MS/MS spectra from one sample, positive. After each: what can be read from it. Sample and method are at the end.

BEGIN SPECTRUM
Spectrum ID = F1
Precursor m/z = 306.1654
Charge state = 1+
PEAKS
(60.045, 14) (C2H6NO+), (72.081, 15) (C4H10N+), (86.096, 43) (C5H12N+), (87.055, 11) (C3H7N2O+), (116.071, 5) (C5H10NO2+), (128.107, 6) (C7H14NO+), (132.102, 10) (C6H14NO2+), (147.076, 8) (C5H11N2O3+), (159.113, 39) (C7H15N2O2+), (173.128, 100) (C8H17N2O2+)
(175.071, 6) (C6H11N2O4+), (187.108, 10) (C8H15N2O3+), (201.123, 18) (C9H17N2O3+), (219.134, 5) (C9H19N2O4+ (C3H5NO2 lost))
END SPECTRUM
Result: Likely formula C12H23N3O6 ([M+H]+, ion C12H24N3O6+). Retention 0.4 min.
Candidates for C12H23N3O6 [M+H]+, with the chance of each: Ser-Leu-Ser, CC(C)CC(NC(=O)C(N)CO)C(=O)NC(CO)C(=O)O (16%); Ser-Ile-Ser, CCC(C)C(NC(=O)C(N)CO)C(=O)NC(CO)C(=O)O (4%); something else (80%)

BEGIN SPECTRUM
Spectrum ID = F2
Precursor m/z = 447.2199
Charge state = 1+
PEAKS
(70.065, 19) (C4H8N+), (72.081, 29) (C4H10N+), (84.081, 19) (C5H10N+), (86.096, 100) (C5H12N+), (120.081, 25) (C8H10N+), (129.102, 33) (C6H13N2O+), (143.118, 34) (C7H15N2O+), (145.061, 23) (C5H9N2O3+), (163.071, 22) (C5H11N2O4+), (200.139, 18) (C9H18N3O2+)
(201.123, 17) (C9H17N2O3+), (202.084, 18) (C10H13NNaO2+), (228.134, 21) (C10H18N3O3+), (259.103, 18) (C9H15N4O5+)
END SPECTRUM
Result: Tentatively Pro-Pro, O=C(O)C1CCCN1C(=O)C1CCCN1 or a related isomer (C10H16N2O3, [2M+Na]+). This ion alone may not settle the call. Retention 0.4 min.

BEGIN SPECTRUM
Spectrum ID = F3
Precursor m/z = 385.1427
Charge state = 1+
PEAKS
(84.044, 8) (C4H6NO+), (88.039, 54) (C3H6NO2+), (112.039, 5) (C5H6NO2+), (120.081, 12) (C8H10N+), (130.050, 100) (C5H8NO3+), (147.047, 6) (C6H11O2S+), (166.086, 7) (C9H12NO2+), (220.064, 9) (C8H14NO4S+)
END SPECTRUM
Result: Ion formula probably C17H25N2O6S+. Retention 0.4 min.
Candidates for C17H24N2O6S [M+H]+, with the chance of each: CC(=O)NC(CSCC(O)CO)C(=O)NC(Cc1ccccc1)C(=O)O (in silico) (10%); something else (90%)

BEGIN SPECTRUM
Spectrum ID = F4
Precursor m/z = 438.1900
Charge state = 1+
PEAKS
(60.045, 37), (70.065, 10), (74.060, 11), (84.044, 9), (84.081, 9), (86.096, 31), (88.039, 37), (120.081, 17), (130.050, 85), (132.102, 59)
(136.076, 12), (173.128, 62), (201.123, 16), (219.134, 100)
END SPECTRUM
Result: By mass alone: 173.128 C8H17N2O2+, 136.076 C8H10NO+, 132.102 C6H14NO2+, 130.050 C5H8NO3+, 120.081 C8H10N+, 88.039 C3H6NO2+, 86.096 C5H12N+, 84.081 C5H10N+, 84.044 C4H6NO+, 74.060 C3H8NO+, 70.065 C4H8N+, 60.045 C2H6NO+. Tentative formulas, best first: C17H32N3O8S+ 0.12. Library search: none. Retention 0.5 min.

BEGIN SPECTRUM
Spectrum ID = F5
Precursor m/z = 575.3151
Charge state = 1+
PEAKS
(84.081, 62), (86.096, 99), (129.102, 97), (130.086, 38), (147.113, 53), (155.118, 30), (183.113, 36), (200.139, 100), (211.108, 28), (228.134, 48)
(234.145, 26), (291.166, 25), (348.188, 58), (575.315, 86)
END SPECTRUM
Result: By mass alone: 155.118 C8H15N2O+, 147.113 C6H15N2O2+, 130.086 C6H12NO2+, 129.102 C6H13N2O+, 86.096 C5H12N+, 84.081 C5H10N+. Formula: undetermined. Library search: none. Retention 0.5 min.

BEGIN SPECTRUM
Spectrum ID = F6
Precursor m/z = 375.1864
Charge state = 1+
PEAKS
(72.081, 35) (C4H10N+), (84.044, 31) (C4H6NO+), (84.081, 43) (C5H10N+), (86.096, 100) (C5H12N+), (118.086, 25) (C5H12NO2+), (120.081, 31) (C8H10N+), (129.102, 60) (C6H13N2O+), (130.050, 24) (C5H8NO3+), (147.076, 41) (C5H11N2O3+), (147.113, 24) (C6H15N2O2+)
(166.086, 32) (C9H12NO2+), (175.119, 52) (C6H15N4O2+), (200.139, 58) (C9H18N3O2+), (201.123, 31) (C9H17N2O3+)
END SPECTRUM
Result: Tentatively Asp-Leu-Gln, CC(C)CC(NC(=O)C(N)CC(=O)O)C(=O)NC(CCC(N)=O)C(=O)O or a related isomer (C15H26N4O7, [M+H]+). Retention 0.5 min.

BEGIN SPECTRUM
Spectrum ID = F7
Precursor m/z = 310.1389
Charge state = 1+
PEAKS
(70.065, 21) (C4H8N+), (83.060, 41) (C4H7N2+), (84.044, 42) (C4H6NO+), (84.081, 61) (C5H10N+), (120.081, 100) (C8H10N+), (129.102, 20) (C6H13N2O+), (136.076, 83) (C8H10NO+), (165.055, 34) (C9H9O3+), (166.086, 25) (C9H12NO2+), (177.102, 36) (C10H13N2O+)
(182.081, 62) (C9H12NO3+), (247.107, 52) (C13H15N2O3+ (CH5NO2 lost)), (292.129, 59) (C14H18N3O4+ (H2O lost)), (293.111, 25)
END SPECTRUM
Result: Tentatively Gln-Tyr, NC(=O)CCC(N)C(=O)NC(Cc1ccc(O)cc1)C(=O)O or a related isomer (C14H19N3O5, [M+H]+). Retention 0.5 min.
Candidates for C14H19N3O5 [M+H]+, with the chance of each: Gln-Tyr, NC(=O)CCC(N)C(=O)NC(Cc1ccc(O)cc1)C(=O)O (54%); something else (46%)

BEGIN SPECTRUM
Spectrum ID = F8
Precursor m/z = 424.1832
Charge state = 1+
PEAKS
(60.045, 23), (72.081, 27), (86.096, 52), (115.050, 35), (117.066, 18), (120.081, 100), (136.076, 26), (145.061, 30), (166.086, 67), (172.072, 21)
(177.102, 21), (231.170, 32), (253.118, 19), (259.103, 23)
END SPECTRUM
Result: By mass alone: 172.072 C6H10N3O3+, 145.061 C5H9N2O3+, 136.076 C8H10NO+, 120.081 C8H10N+, 117.066 C4H9N2O2+, 115.050 C4H7N2O2+, 86.096 C5H12N+, 72.081 C4H10N+, 60.045 C2H6NO+. Tentative formulas, best first: C16H31N3O8P+ 0.16; C18H26N5O7+ 0.09. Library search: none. Retention 0.6 min.

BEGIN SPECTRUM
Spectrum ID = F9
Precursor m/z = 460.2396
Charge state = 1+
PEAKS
(70.065, 25) (C4H8N+), (72.081, 39) (C4H10N+), (84.044, 16) (C4H6NO+), (84.081, 22) (C5H10N+), (86.096, 100) (C5H12N+), (89.060, 18) (C4H9O2+), (102.055, 12) (C4H8NO2+), (120.081, 24) (C8H10N+), (129.102, 33) (C6H13N2O+), (147.076, 16) (C5H11N2O3+)
(166.086, 18) (C9H12NO2+), (173.092, 11) (C7H13N2O3+), (201.087, 14) (C8H13N2O4+), (223.108, 15) (C11H15N2O3+)
END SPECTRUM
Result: Likely formula C19H33N5O8 ([M+H]+, ion C19H34N5O8+). Retention 0.6 min.

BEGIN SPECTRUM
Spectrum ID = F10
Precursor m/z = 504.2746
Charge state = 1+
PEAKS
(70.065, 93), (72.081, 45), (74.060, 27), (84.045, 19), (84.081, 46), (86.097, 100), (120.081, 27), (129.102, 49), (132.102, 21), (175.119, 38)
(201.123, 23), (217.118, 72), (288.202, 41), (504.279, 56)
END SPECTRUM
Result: By mass alone: 132.102 C6H14NO2+, 129.102 C6H13N2O+, 120.081 C8H10N+, 86.097 C5H12N+, 84.081 C5H10N+, 84.045 C4H6NO+, 74.060 C3H8NO+, 72.081 C4H10N+, 70.065 C4H8N+. Formula: undetermined. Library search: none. Retention 0.6 min.

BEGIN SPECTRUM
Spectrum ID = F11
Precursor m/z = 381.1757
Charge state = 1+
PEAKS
(70.065, 10) (C4H8N+), (72.081, 7) (C4H10N+), (84.081, 12) (C5H10N+), (86.096, 10) (C5H12N+), (89.071, 11) (C3H9N2O+), (120.081, 100) (C8H10N+), (129.102, 13) (C6H13N2O+), (130.086, 9) (C6H12NO2+), (131.081, 10) (C5H11N2O2+), (136.062, 12)
(136.076, 13) (C8H10NO+), (147.113, 10) (C6H15N2O2+), (207.113, 21) (C11H15N2O2+), (253.118, 7) (C12H17N2O4+)
END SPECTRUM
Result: Likely formula C17H24N4O6 ([M+H]+, ion C17H25N4O6+). Retention 0.6 min.
Candidates for C17H24N4O6 [M+H]+, with the chance of each: Gln-Phe-Ser, NC(=O)CCC(N)C(=O)NC(Cc1ccccc1)C(=O)NC(CO)C(=O)O (9%); CC(NC(=O)CN)C(=O)NC(Cc1ccccc1)C(=O)NC(CO)C(=O)O (in silico) (4%); something else (87%)

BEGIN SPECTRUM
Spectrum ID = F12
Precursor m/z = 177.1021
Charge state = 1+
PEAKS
(55.055, 6) (C4H7+), (56.965, 5), (61.011, 5), (72.081, 4) (C4H10N+), (81.034, 100) (C5H5O+ (C5H8N2 lost)), (82.037, 15), (84.081, 5) (C5H10N+ (C5H3NO lost)), (85.028, 5), (101.060, 14), (114.091, 4)
(120.081, 35) (C8H10N+ (C2H3NO lost)), (131.994, 11), (149.012, 6), (161.063, 18)
END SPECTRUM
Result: Likely formula C10H12N2O ([M+H]+, ion C10H13N2O+). Retention 0.7 min.

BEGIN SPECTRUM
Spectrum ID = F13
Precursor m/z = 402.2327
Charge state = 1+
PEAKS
(70.065, 28) (C4H8N+), (72.081, 96) (C4H10N+), (75.055, 23) (C2H7N2O+), (84.044, 36) (C4H6NO+), (86.096, 54) (C5H12N+), (101.071, 100) (C4H9N2O+), (157.097, 29) (C7H13N2O2+), (169.061, 20) (C7H9N2O3+), (175.119, 37) (C6H15N4O2+), (183.113, 33) (C9H15N2O2+)
(186.087, 44) (C7H12N3O3+), (228.134, 47) (C10H18N3O3+), (229.118, 45) (C10H17N2O4+), (285.155, 29) (C12H21N4O4+)
END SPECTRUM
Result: Likely formula C17H31N5O6 ([M+H]+, ion C17H32N5O6+). Retention 0.7 min.
Candidates for C17H31N5O6 [M+H]+, with the chance of each: CC(C)C(N)C(=O)NCC(=O)NC(CCC(N)=O)C(=O)NC(C(=O)O)C(C)C (in silico) (5%); CC(C)C(N)C(=O)NC(CCC(N)=O)C(=O)NCC(=O)NC(C(=O)O)C(C)C (in silico) (5%); something else (90%)

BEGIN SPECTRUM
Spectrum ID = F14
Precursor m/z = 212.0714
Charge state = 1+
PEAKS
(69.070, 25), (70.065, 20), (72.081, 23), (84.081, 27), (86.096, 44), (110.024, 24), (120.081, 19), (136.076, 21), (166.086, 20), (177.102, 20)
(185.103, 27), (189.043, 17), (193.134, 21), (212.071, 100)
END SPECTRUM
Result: Ion formula probably C8H15NNaO2S+. This ion alone may not settle the call. Retention 0.7 min.

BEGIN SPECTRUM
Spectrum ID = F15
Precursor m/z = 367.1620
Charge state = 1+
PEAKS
(60.045, 29) (C2H6NO+), (117.066, 8) (C4H9N2O2+), (120.081, 100) (C8H10N+), (145.061, 12) (C5H9N2O3+), (156.077, 14) (C6H10N3O2+), (166.086, 58) (C9H12NO2+), (177.102, 20) (C10H13N2O+), (184.071, 8) (C7H10N3O3+), (202.082, 14) (C7H12N3O4+), (207.113, 19) (C11H15N2O2+)
(223.108, 24) (C11H15N2O3+), (235.108, 32) (C12H15N2O3+), (253.118, 11) (C12H17N2O4+), (349.151, 11) (C16H21N4O5+ (H2O lost))
END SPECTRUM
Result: Tentatively NC(CO)C(=O)NCC(=O)NCC(=O)NC(Cc1ccccc1)C(=O)O or a related isomer (C16H22N4O6, [M+H]+). Likely class: Polypeptides. Retention 0.7 min.
Candidates for C16H22N4O6 [M+H]+, with the chance of each: NC(CO)C(=O)NCC(=O)NCC(=O)NC(Cc1ccccc1)C(=O)O (26%); something else (74%)

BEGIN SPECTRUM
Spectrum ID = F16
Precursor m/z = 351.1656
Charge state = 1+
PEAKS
(70.065, 12) (C4H8N+), (72.081, 22) (C4H10N+), (84.081, 15) (C5H10N+), (86.096, 20) (C5H12N+), (120.081, 100) (C8H10N+), (129.066, 18) (C5H9N2O2+), (129.102, 13) (C6H13N2O+), (136.076, 16) (C8H10NO+), (143.118, 11) (C7H15N2O+), (166.086, 48) (C9H12NO2+)
(175.087, 15) (C10H11N2O+), (177.102, 31) (C10H13N2O+), (223.108, 20) (C11H15N2O3+), (351.164, 14) (precursor)
END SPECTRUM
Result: Ion formula probably C16H23N4O5+. Retention 0.7 min.
Candidates for C16H22N4O5 [M+H]+, with the chance of each: CC(N)C(=O)NCC(=O)NCC(=O)NC(Cc1ccccc1)C(=O)O (in silico) (21%); something else (79%)

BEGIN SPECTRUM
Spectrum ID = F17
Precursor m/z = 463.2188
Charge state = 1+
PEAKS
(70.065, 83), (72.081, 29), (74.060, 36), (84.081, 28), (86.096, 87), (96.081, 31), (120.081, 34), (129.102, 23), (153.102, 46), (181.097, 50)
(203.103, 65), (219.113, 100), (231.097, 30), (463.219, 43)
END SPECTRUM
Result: By mass alone: 153.102 C8H13N2O+, 120.081 C8H10N+, 96.081 C6H10N+, 86.096 C5H12N+, 84.081 C5H10N+, 74.060 C3H8NO+, 72.081 C4H10N+, 70.065 C4H8N+. Tentative formulas, best first: C22H31N4O7+ 0.08. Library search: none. Retention 0.7 min.

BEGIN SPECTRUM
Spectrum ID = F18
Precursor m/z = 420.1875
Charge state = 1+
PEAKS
(72.081, 16) (C4H10N+), (86.096, 50) (C5H12N+), (102.055, 12) (C4H8NO2+), (113.071, 59) (C5H9N2O+), (120.081, 50) (C8H10N+), (131.081, 19) (C5H11N2O2+), (141.066, 100) (C6H9N2O2+), (159.077, 18) (C6H11N2O3+), (166.086, 55) (C9H12NO2+), (198.087, 94) (C8H12N3O3+)
(223.108, 16) (C11H15N2O3+), (255.109, 44) (C10H15N4O4+), (257.074, 20), (277.095, 25) (C14H15NO5+•)
END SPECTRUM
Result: Likely formula C19H25N5O6 ([M+H]+, ion C19H26N5O6+). Retention 0.8 min.

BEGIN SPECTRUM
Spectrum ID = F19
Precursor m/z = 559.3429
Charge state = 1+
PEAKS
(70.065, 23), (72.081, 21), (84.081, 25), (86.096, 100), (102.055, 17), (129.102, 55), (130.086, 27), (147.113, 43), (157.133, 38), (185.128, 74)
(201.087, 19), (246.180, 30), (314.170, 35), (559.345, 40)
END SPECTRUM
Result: By mass alone: 157.133 C8H17N2O+, 147.113 C6H15N2O2+, 130.086 C6H12NO2+, 129.102 C6H13N2O+, 102.055 C4H8NO2+, 86.096 C5H12N+, 84.081 C5H10N+, 72.081 C4H10N+, 70.065 C4H8N+. Formula: undetermined. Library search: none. Retention 0.9 min.

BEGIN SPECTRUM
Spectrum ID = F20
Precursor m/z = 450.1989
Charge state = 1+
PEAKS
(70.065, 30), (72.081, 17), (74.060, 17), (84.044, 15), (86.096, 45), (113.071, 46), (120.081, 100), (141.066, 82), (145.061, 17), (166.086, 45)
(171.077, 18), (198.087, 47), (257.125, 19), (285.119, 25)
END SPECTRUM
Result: By mass alone: 145.061 C5H9N2O3+, 141.066 C6H9N2O2+, 120.081 C8H10N+, 113.071 C5H9N2O+, 86.096 C5H12N+, 84.044 C4H6NO+, 74.060 C3H8NO+, 72.081 C4H10N+, 70.065 C4H8N+. Formula: undetermined. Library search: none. Retention 0.9 min.

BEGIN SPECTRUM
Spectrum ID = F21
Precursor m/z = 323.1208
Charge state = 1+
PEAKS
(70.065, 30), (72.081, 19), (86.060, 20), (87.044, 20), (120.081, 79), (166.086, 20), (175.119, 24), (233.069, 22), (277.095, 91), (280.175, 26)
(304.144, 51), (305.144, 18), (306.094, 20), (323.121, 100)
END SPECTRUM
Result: Neutral losses: NH3 to 306.094. By mass alone: 120.081 C8H10N+, 87.044 C4H7O2+, 86.060 C4H8NO+, 72.081 C4H10N+, 70.065 C4H8N+. Formula: undetermined. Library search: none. Retention 0.9 min.

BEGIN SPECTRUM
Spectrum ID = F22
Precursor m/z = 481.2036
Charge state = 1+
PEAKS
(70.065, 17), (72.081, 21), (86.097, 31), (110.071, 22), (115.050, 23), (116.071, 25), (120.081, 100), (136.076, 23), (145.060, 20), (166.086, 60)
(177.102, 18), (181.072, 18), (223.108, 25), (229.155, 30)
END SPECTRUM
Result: By mass alone: 145.060 C5H9N2O3+, 136.076 C8H10NO+, 120.081 C8H10N+, 116.071 C5H10NO2+, 115.050 C4H7N2O2+, 110.071 C5H8N3+, 86.097 C5H12N+, 72.081 C4H10N+, 70.065 C4H8N+. Tentative formulas, best first: C20H29N6O8+ 0.08. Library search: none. Retention 0.9 min.

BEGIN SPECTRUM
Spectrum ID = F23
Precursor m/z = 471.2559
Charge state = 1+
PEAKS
(70.065, 100) (C4H8N+), (84.081, 23) (C5H10N+), (86.096, 41) (C5H12N+), (110.071, 76) (C5H8N3+), (129.102, 33) (C6H13N2O+), (136.076, 65) (C8H10NO+), (186.087, 24) (C7H12N3O3+), (188.070, 81) (C11H10NO2+), (189.074, 24), (205.097, 21) (C11H13N2O2+)
(215.139, 88) (C10H19N2O3+), (239.113, 21), (244.129, 28) (C10H18N3O4+), (244.166, 43) (C11H22N3O3+)
END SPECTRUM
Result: Likely formula C20H34N6O7 ([M+H]+, ion C20H35N6O7+). This scan alone may not settle the call. Retention 0.9 min.

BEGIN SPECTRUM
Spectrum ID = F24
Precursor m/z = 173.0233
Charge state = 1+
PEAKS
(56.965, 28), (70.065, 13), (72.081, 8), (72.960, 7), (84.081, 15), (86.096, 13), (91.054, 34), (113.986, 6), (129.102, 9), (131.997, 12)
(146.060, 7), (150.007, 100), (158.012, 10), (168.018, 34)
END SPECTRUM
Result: Formula: undetermined. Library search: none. Retention 1.0 min.

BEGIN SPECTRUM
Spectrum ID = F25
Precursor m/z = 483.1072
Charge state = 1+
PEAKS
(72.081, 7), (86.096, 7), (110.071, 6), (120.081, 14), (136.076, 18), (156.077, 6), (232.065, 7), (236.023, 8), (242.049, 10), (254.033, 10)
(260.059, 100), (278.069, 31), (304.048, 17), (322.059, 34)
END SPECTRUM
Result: By mass alone: 156.077 C6H10N3O2+, 136.076 C8H10NO+, 120.081 C8H10N+, 110.071 C5H8N3+, 86.096 C5H12N+, 72.081 C4H10N+. Tentative formulas, best first: C21H19N6O6S+ 0.13. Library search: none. Retention 1.0 min.

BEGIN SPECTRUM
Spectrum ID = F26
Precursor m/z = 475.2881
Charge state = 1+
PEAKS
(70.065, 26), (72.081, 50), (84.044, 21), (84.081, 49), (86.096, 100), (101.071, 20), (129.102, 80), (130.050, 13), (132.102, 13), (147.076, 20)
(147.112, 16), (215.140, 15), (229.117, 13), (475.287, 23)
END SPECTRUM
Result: By mass alone: 147.112 C6H15N2O2+, 147.076 C5H11N2O3+, 132.102 C6H14NO2+, 130.050 C5H8NO3+, 129.102 C6H13N2O+, 101.071 C4H9N2O+, 86.096 C5H12N+, 84.081 C5H10N+, 84.044 C4H6NO+, 72.081 C4H10N+, 70.065 C4H8N+. Formula: undetermined. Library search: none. Retention 1.0 min.

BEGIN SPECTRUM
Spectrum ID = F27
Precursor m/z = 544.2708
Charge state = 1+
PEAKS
(70.065, 100) (C4H8N+), (72.081, 17) (C4H10N+), (84.045, 13) (C4H6NO+), (84.081, 18) (C5H10N+), (86.096, 35) (C5H12N+), (101.071, 12) (C4H9N2O+), (110.071, 12) (C5H8N3+), (120.081, 17) (C8H10N+), (129.103, 16) (C6H13N2O+), (155.081, 18) (C7H11N2O2+)
(156.077, 11) (C6H10N3O2+), (166.087, 15) (C9H12NO2+), (188.071, 12) (C11H10NO2+), (215.139, 25) (C10H19N2O3+)
END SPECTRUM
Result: Ion formula probably C22H38N7O9+. This ion alone may not settle the call. Retention 1.0 min.

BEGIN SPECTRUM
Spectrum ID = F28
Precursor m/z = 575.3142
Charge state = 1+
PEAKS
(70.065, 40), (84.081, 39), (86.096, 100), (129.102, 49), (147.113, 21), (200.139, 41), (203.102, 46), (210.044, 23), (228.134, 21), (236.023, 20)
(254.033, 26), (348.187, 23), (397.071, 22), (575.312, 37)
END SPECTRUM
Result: By mass alone: 147.113 C6H15N2O2+, 129.102 C6H13N2O+, 86.096 C5H12N+, 84.081 C5H10N+, 70.065 C4H8N+. Formula: undetermined. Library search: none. Retention 1.1 min.

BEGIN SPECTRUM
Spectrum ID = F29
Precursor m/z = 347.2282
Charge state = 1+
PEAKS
(72.081, 35) (C4H10N+), (84.044, 18) (C4H6NO+), (84.081, 71) (C5H10N+), (86.096, 100) (C5H12N+), (102.091, 33) (C5H12NO+), (120.081, 31) (C8H10N+), (129.102, 93) (C6H13N2O+), (130.086, 40) (C6H12NO2+), (132.102, 29) (C6H14NO2+), (147.113, 62) (C6H15N2O2+)
(173.128, 80) (C8H17N2O2+), (189.087, 26) (C7H13N2O4+), (201.123, 24) (C9H17N2O3+), (217.082, 20) (C8H13N2O5+)
END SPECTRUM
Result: Likely formula C15H30N4O5 ([M+H]+, ion C15H31N4O5+). Retention 1.1 min.

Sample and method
Species: Homo sapiens
Acquired on: Q Exactive
Study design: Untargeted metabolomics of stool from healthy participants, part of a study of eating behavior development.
Method: C18 RP-UHPLC, Q Exactive, positive mode
Material: stool
Clinical group: healthy
Extract: ethanol-water (9:1)
Study: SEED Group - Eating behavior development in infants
Tags: Metabolomics
Repository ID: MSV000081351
